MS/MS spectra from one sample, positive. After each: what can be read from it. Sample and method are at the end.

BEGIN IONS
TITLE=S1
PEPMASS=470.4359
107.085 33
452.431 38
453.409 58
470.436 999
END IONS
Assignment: Ion formula probably C32H56NO+. Elutes at 11.6 min.
Assigned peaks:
  470.436 = C32H56NO+ precursor
  453.409 = C32H53O+ loss of NH3
  107.085 = C8H11+

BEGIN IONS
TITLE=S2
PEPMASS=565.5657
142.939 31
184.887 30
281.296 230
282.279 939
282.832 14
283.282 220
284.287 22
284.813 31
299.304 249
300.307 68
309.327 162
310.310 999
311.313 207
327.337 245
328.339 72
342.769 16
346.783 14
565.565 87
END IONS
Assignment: Likely N-[2-(hexadecanoylamino)ethyl]octadecanamide, CCCCCCCCCCCCCCCCCC(=O)NCCNC(=O)CCCCCCCCCCCCCCC or a close isomer (C36H72N2O2, [M+H]+). Class: Fatty Acyls. Elutes at 9.4 min.
Chance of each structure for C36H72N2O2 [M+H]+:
  N-[2-(hexadecanoylamino)ethyl]octadecanamide, CCCCCCCCCCCCCCCCCC(=O)NCCNC(=O)CCCCCCCCCCCCCCC, p=0.73
  other, p=0.27
Assigned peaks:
  565.565 = C36H73N2O2+ precursor
  327.337 = C20H43N2O+
  310.310 = C20H40NO+
  309.327 = C20H41N2+
  299.304 = C18H39N2O+
  282.279 = C18H36NO+
  281.296 = C18H37N2+

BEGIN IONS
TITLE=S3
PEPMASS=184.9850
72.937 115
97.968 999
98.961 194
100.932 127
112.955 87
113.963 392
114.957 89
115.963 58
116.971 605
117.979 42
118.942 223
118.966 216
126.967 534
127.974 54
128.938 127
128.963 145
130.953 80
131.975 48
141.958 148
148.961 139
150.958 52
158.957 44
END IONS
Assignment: Likely inorganic or metal-containing ion. Elutes at 12.3 min.

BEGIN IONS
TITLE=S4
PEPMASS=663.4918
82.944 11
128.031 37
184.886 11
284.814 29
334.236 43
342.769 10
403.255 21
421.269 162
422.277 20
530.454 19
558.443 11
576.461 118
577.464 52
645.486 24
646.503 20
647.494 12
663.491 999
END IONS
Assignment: The ion is C36H68N2NaO7+. Class: Carboxylic acids and derivatives. This scan alone may not settle the call. Elutes at 9.8 min.
Assigned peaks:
  663.491 = C36H68N2NaO7+ precursor
  403.255 = C21H36N2NaO4+
  128.031 = C3H7NNaO3+

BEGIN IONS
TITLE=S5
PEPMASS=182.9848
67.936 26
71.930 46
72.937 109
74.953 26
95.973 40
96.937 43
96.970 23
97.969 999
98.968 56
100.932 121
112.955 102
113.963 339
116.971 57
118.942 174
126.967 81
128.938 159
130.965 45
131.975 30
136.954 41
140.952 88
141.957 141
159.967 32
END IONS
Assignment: Likely inorganic or metal-containing ion. Elutes at 12.3 min.

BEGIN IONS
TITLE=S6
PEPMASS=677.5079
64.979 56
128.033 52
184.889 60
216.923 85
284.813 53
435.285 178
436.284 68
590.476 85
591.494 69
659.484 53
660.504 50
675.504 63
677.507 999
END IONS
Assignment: Ion formula probably C37H70N2NaO7+. Elutes at 10.0 min.

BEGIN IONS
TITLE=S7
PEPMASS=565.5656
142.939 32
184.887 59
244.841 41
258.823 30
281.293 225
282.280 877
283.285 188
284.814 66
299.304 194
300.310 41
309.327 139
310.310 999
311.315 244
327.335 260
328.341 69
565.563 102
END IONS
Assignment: Likely N-[2-(hexadecanoylamino)ethyl]octadecanamide, CCCCCCCCCCCCCCCCCC(=O)NCCNC(=O)CCCCCCCCCCCCCCC or a close isomer (C36H72N2O2, [M+H]+). Class: Fatty Acyls. Elutes at 9.4 min.
Chance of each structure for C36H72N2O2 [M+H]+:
  N-[2-(hexadecanoylamino)ethyl]octadecanamide, CCCCCCCCCCCCCCCCCC(=O)NCCNC(=O)CCCCCCCCCCCCCCC, p=0.73
  other, p=0.27
Assigned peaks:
  565.563 = C36H73N2O2+ precursor
  327.335 = C20H43N2O+
  310.310 = C20H40NO+
  309.327 = C20H41N2+
  299.304 = C18H39N2O+
  282.280 = C18H36NO+
  281.293 = C18H37N2+

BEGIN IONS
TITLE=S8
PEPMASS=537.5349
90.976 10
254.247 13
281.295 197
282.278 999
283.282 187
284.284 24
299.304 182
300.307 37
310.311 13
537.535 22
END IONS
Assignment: [M+H]+ of C34H68N2O2; a weak lead is N-[2-(hexadecanoylamino)ethyl]hexadecanamide, CCCCCCCCCCCCCCCC(=O)NCCNC(=O)CCCCCCCCCCCCCCC or something close to it. Class: Fatty Acyls. Elutes at 11.3 min.
Chance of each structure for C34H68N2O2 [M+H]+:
  N-[2-(hexadecanoylamino)ethyl]hexadecanamide, CCCCCCCCCCCCCCCC(=O)NCCNC(=O)CCCCCCCCCCCCCCC, p=0.68
  other, p=0.32
Assigned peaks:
  537.535 = C34H69N2O2+ precursor
  299.304 = C18H39N2O+
  282.278 = C18H36NO+
  281.295 = C18H37N2+

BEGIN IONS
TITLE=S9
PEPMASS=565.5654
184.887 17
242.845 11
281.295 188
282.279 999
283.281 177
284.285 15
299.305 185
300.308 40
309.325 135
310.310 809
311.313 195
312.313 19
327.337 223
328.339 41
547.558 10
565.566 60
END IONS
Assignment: Likely N-[2-(hexadecanoylamino)ethyl]octadecanamide, CCCCCCCCCCCCCCCCCC(=O)NCCNC(=O)CCCCCCCCCCCCCCC or a close isomer (C36H72N2O2, [M+H]+). Class: Fatty Acyls. Elutes at 9.5 min.
Chance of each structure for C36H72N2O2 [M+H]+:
  N-[2-(hexadecanoylamino)ethyl]octadecanamide, CCCCCCCCCCCCCCCCCC(=O)NCCNC(=O)CCCCCCCCCCCCCCC, p=0.73
  other, p=0.27
Assigned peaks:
  565.566 = C36H73N2O2+ precursor
  327.337 = C20H43N2O+
  310.310 = C20H40NO+
  309.325 = C20H41N2+
  299.305 = C18H39N2O+
  282.279 = C18H36NO+
  281.295 = C18H37N2+

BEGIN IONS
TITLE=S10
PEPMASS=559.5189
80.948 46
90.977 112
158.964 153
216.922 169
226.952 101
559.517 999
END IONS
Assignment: Likely inorganic or metal-containing ion. Elutes at 10.8 min.

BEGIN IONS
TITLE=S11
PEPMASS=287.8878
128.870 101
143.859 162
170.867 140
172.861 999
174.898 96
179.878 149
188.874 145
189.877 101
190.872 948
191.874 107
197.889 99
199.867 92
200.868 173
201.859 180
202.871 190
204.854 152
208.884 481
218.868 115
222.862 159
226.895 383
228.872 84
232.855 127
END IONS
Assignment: Likely inorganic or metal-containing ion. Elutes at 12.3 min.

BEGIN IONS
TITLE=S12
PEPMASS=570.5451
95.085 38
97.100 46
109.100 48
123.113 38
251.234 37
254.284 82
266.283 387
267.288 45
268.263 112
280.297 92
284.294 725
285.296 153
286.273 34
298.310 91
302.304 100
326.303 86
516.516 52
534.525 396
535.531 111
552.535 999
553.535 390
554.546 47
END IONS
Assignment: Tentatively the lipid Cer 35:0;O3 (C35H71NO4, [M+H]+). Elutes at 10.3 min.
Assigned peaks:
  552.535 = C35H70NO3+ loss of H2O
  534.525 = C35H68NO2+ loss of 2 H2O
  326.303 = C20H40NO2+
  302.304 = C18H40NO2+
  298.310 = C19H40NO+
  284.294 = C18H38NO+
  280.297 = C19H38N+
  268.263 = C17H34NO+
  266.283 = C18H36N+
  254.284 = C17H36N+
  109.100 = C8H13+
  97.100 = C7H13+

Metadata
Organism: Homo sapiens
MS platform: maXis
Preparation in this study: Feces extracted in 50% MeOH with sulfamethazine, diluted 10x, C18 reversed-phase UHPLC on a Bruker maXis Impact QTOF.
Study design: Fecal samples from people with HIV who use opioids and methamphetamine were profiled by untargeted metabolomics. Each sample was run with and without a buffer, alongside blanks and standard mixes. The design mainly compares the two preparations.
Material: feces
Clinical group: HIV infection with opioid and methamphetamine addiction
Treatment: no buffer
Extract: 50% methanol
Method: C18 RP-UHPLC, Bruker maXis Impact
Project: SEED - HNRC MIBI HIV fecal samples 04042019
